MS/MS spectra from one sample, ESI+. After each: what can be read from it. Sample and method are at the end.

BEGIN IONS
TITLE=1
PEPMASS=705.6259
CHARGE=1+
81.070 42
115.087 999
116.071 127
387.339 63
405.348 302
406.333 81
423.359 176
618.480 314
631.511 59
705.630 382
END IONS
Low-mass fragments fit 116.071 C5H10NO2+, 115.087 C5H11N2O+. Observed at 11.9 min.

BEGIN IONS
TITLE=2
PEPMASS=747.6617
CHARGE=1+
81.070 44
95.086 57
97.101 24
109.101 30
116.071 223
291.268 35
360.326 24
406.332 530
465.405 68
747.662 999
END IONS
Candidate ion formulas, none certain: C46H87N2O5+, score 0.36. Low-mass fragments fit 116.071 C5H10NO2+, 109.101 C8H13+, 95.086 C7H11+, 81.070 C6H9+. Observed at 11.9 min.

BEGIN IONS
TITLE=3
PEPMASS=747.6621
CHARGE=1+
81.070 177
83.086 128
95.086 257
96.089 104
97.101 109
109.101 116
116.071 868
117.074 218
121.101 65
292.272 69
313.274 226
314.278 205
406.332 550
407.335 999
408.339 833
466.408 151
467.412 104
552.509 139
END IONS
Tentative composition C46H87N2O5+. Observed at 11.9 min.
Peak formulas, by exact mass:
- 81.070 C6H9+
- 83.086 C6H11+
- 95.086 C7H11+
- 97.101 C7H13+
- 109.101 C8H13+
- 116.071 C5H10NO2+
- 121.101 C9H13+
- 313.274 C19H37O3+
- 406.332 C25H44NO3+
- 408.339 C29H44O+•
- 467.412 C29H55O4+

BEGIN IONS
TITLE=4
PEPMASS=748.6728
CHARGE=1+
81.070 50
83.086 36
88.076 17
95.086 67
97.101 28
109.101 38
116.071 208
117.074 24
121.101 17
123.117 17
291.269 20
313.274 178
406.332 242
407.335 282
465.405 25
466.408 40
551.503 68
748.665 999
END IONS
Low-mass fragments fit 123.117 C9H15+, 121.101 C9H13+, 116.071 C5H10NO2+, 109.101 C8H13+, 97.101 C7H13+, 95.086 C7H11+, 88.076 C4H10NO+, 83.086 C6H11+, 81.070 C6H9+. Observed at 11.8 min.

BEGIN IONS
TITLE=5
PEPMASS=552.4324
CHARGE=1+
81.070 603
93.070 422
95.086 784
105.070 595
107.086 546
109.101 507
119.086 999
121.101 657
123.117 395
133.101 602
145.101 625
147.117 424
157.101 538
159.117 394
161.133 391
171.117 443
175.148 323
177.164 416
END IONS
Low-mass fragments fit 171.117 C13H15+, 161.133 C12H17+, 159.117 C12H15+, 157.101 C12H13+, 147.117 C11H15+, 145.101 C11H13+, 133.101 C10H13+, 123.117 C9H15+, 121.101 C9H13+, 119.086 C9H11+, 109.101 C8H13+, 107.086 C8H11+, 105.070 C8H9+, 95.086 C7H11+, 93.070 C7H9+, 81.070 C6H9+. Observed at 11.8 min.

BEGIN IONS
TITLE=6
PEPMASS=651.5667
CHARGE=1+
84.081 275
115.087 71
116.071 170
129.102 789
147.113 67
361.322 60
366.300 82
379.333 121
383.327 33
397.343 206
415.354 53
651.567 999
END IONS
Ion C39H75N2O5+, likely [M+H]+ of C39H74N2O5; structure open. Likely class: Carboxylic acids and derivatives. Observed at 11.8 min.
Possible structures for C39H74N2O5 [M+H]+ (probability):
- CCCCCCC=CCCCCCCCC(=O)OC(CCCCCCCCC)CCCCCCCC(=O)NC(CCCN)C(=O)O, p=19%
- CCCCCCC=CCCCCCCCC(=O)OC(CCCCCCCCCCCCCCC)CC(=O)NC(CCCN)C(=O)O (in silico), p=4%
- CCCCCCCC=CCCCCCCCC(=O)OC(CCCCCCCC)CCCCCCCC(=O)NC(CCCN)C(=O)O, p=4%
- not listed, p=73%
Peak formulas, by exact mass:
- 84.081 C5H10N+
- 115.087 C5H11N2O+
- 116.071 C5H10NO2+
- 129.102 C6H13N2O+
- 147.113 C6H15N2O2+
- 361.322 C23H41N2O+
- 366.300 C22H40NO3+
- 379.333 C23H43N2O2+
- 383.327 C22H43N2O3+
- 397.343 C23H45N2O3+
- 415.354 C23H47N2O4+
- 651.567 C39H75N2O5+ precursor

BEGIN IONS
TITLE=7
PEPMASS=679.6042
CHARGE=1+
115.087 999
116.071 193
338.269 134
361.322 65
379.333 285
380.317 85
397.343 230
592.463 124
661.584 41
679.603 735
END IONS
Low-mass fragments fit 116.071 C5H10NO2+, 115.087 C5H11N2O+. Observed at 12.0 min.

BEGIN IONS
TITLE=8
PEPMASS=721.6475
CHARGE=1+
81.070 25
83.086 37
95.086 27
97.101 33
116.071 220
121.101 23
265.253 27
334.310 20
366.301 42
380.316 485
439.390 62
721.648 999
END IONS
Candidate ion formulas, none certain: C44H85N2O5+, score 0.23. Low-mass fragments fit 116.071 C5H10NO2+, 97.101 C7H13+, 95.086 C7H11+, 83.086 C6H11+, 81.070 C6H9+. Observed at 11.8 min.

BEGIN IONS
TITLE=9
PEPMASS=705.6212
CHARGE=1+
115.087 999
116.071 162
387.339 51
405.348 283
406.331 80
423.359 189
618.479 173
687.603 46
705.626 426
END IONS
Low-mass fragments fit 116.071 C5H10NO2+, 115.087 C5H11N2O+. Observed at 11.9 min.

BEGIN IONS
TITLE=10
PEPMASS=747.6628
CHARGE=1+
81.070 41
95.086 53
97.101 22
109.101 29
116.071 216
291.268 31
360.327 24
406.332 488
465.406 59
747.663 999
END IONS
Candidate ion formulas, none certain: C46H87N2O5+, score 0.29. Low-mass fragments fit 116.071 C5H10NO2+, 109.101 C8H13+, 95.086 C7H11+, 81.070 C6H9+. Observed at 12.0 min.

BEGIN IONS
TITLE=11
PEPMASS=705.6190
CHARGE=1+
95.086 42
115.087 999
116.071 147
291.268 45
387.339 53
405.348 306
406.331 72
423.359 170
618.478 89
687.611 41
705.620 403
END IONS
Ion C43H81N2O5+, likely [M+H]+ of C43H80N2O5; structure open. Likely class: Carboxylic acids and derivatives. A better scan would help confirm this. Observed at 11.8 min.
Possible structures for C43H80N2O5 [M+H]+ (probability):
- CCCCCCCCC=CCCCCCCCC(=O)OC(CCCCCCCC=CCCCCCCCC)CC(=O)NC(CCCN)C(=O)O (in silico), p=16%
- CCCCCCCCC=CCCCCCCCC(=O)OC(C=CCCCCCCCC)CCCCCCCCC(=O)NC(CCCN)C(=O)O, p=5%
- not listed, p=79%
Peak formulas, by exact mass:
- 95.086 C7H11+
- 115.087 C5H11N2O+
- 116.071 C5H10NO2+
- 291.268 C20H35O+
- 387.339 C25H43N2O+
- 405.348 C25H45N2O2+
- 406.331 C25H44NO3+
- 423.359 C25H47N2O3+
- 705.620 C43H81N2O5+ precursor

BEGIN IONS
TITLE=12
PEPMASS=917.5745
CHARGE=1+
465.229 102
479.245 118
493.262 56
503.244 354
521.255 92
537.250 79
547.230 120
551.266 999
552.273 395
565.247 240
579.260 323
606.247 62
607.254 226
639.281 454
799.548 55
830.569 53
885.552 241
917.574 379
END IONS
Tentative composition C56H77N4O7+. Observed at 11.8 min.
Possible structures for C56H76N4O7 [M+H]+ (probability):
- C=Cc1c(C)c2cc3nc(c4c5nc(cc6[nH]c(cc1[nH]2)c(C)c6CC)C(C)=C5C(=O)OC4(OC)C(=O)OC)C(CCC(=O)OCC=C(C)CCCC(C)CCCC(C)CCCC(C)C)C3C, p=27%
- C=Cc1c2[nH]c(c1C)C=C1N=C(C(=C(O)C(=O)OC)C3=NC(=CC4=NC(=C2)C(C)=C4CC)C(C)=C3C(=O)OC)C(CCC(=O)OCC=C(C)CCCC(C)CCCC(C)CCCC(C)C)C1C, p=4%
- not listed, p=69%
Peak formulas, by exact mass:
- 537.250 C32H33N4O4+
- 547.230 C30H33N3O7+•
- 551.266 C33H35N4O4+
- 565.247 C33H33N4O5+
- 579.260 C34H35N4O5+
- 606.247 C37H36NO7+
- 607.254 C35H35N4O6+
- 639.281 C36H39N4O7+
- 885.552 C55H73N4O6+ (loss of CH4O)
- 917.574 C56H77N4O7+ precursor

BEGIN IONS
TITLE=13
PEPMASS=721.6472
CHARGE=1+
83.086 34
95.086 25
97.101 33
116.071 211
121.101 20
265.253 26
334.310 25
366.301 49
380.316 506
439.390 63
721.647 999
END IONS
Candidate ion formulas, none certain: C44H85N2O5+, score 0.30. Low-mass fragments fit 116.071 C5H10NO2+, 97.101 C7H13+, 83.086 C6H11+. Observed at 11.9 min.

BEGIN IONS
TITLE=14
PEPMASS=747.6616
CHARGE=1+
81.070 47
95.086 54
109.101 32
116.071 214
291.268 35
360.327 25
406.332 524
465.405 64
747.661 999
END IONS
Candidate ion formulas, none certain: C46H87N2O5+, score 0.38. Low-mass fragments fit 116.071 C5H10NO2+, 109.101 C8H13+, 95.086 C7H11+, 81.070 C6H9+. Observed at 11.8 min.

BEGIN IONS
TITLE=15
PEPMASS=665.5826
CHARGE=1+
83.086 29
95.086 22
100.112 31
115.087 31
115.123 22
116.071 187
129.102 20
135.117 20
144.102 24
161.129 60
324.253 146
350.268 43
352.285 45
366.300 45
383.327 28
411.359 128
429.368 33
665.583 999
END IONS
[M+H]+ of C40H76N2O5; a weak lead is CCCCCCCCCC=CCCCCCCCCCC(=O)OC(CCCCCC)CCCCCCC(=O)NC(CCCN)C(=O)O or something close to it. Observed at 11.9 min.
Peak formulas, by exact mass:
- 83.086 C6H11+
- 95.086 C7H11+
- 100.112 C6H14N+
- 115.087 C5H11N2O+
- 115.123 C6H15N2+
- 116.071 C5H10NO2+
- 129.102 C6H13N2O+
- 135.117 C10H15+
- 144.102 C7H14NO2+
- 161.129 C7H17N2O2+
- 324.253 C19H34NO3+
- 350.268 C21H36NO3+
- 352.285 C21H38NO3+
- 366.300 C22H40NO3+
- 383.327 C22H43N2O3+
- 411.359 C24H47N2O3+
- 429.368 C24H49N2O4+
- 665.583 C40H77N2O5+ precursor

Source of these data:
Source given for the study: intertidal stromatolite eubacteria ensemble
MS platform: Q Exactive
Preparation in this study: Stromatolite extracts and Combiflash C18 fractions analysed by LC-MS/MS on a Q Exactive.
Flag: 7
Material: stromatolite
Setting: intertidal pool
Dataset: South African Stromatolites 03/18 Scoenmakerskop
